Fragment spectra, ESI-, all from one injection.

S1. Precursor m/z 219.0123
strong (>30%): 133.0117 [C4H5O5- (loss of C3H2O3)]
weak (<5%): 142.9957 173.0062 [C6H5O6- (loss of CH2O2)] 173.0423
Annotation?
Tentative composition C7H7O8-.

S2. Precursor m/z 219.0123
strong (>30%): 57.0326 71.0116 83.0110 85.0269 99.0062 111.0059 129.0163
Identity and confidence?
Tentative composition C7H7O8-. A better scan would help confirm this. Much of the strong signal is not assigned to this ion. Collision energy 30.

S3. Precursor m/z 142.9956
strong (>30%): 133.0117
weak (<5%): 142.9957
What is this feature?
Likely inorganic or metal-containing ion. A better scan would help confirm this.

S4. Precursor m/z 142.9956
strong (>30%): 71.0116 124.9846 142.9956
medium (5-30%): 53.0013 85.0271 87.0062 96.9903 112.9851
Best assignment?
Likely inorganic or metal-containing ion. A better scan would help confirm this. Collision energy 30.

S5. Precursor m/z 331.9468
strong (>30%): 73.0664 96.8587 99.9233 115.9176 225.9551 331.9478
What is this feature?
Likely inorganic or metal-containing ion. Collision energy 30.

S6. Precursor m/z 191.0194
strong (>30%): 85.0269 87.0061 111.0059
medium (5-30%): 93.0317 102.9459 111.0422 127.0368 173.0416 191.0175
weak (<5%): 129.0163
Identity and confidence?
Tentative composition C6H7O7-. The call may need more than this one scan. Collision energy 30.

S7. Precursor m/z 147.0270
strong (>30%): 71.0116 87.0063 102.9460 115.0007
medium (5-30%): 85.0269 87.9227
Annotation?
Precursor loses CH4O to 115.0007, C2H4O2 to 87.0063. Formula: undetermined. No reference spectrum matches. Collision energy 30.

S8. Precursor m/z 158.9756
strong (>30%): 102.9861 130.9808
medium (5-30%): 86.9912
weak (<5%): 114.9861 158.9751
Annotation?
Likely inorganic or metal-containing ion. A better scan would help confirm this. Collision energy 30.

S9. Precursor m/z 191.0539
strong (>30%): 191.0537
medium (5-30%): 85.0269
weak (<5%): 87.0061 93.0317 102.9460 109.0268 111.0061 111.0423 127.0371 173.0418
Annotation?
Tentative composition C7H11O6-. The call may need more than this one scan. Collision energy 30.

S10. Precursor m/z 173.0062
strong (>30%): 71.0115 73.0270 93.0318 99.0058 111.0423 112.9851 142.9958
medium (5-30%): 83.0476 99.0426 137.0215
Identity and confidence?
Precursor loses CH2O to 142.9958, C2H4O2 to 112.9851, C2H2O3 to 99.0058. Formula: undetermined. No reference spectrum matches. Collision energy 30.

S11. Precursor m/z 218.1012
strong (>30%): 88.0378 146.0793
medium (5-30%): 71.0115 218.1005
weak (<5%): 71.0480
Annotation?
pantothenic acid, CC(C)(CO)C(O)C(=O)NCCC(=O)O; C9H17NO5, [M-H]-. No standard was run. Collision energy 30.

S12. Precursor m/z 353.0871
strong (>30%): 135.0422 179.0320 [C9H7O4- caffeate] 191.0535 [C7H11O6- quinate]
medium (5-30%): 353.0853 [C16H17O9- precursor]
Annotation?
[M-H]- of C16H18O9, probably Chlorogenic Acid, O=C(C=Cc1ccc(O)c(O)c1)OC1CC(O)(C(=O)O)CC(O)C1O. Class: Cinnamic acids and derivatives. Collision energy 30.
Ranked candidates for C16H18O9 [M-H]-: 86% Chlorogenic Acid, O=C(C=Cc1ccc(O)c(O)c1)OC1CC(O)(C(=O)O)CC(O)C1O; 4% Cryptochlorogenic acid, O=C(C=Cc1ccc(O)c(O)c1)OC1C(O)CC(O)(C(=O)O)CC1O; 10% none of these

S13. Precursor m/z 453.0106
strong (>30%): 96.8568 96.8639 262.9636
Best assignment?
Tentative composition C18H18BrN2O5S-. Much of the strong signal is not assigned to this ion. Collision energy 30.

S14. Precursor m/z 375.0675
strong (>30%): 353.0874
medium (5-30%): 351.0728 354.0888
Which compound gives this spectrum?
Ion formula C16H16NaO9-; adduct and structure open. Another ion of the same compound would help confirm this. Much of the strong signal is not assigned to this ion.

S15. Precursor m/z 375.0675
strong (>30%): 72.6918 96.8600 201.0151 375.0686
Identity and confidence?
Ion formula C16H16NaO9-; adduct and structure open. Another ion of the same compound would help confirm this. Collision energy 30.
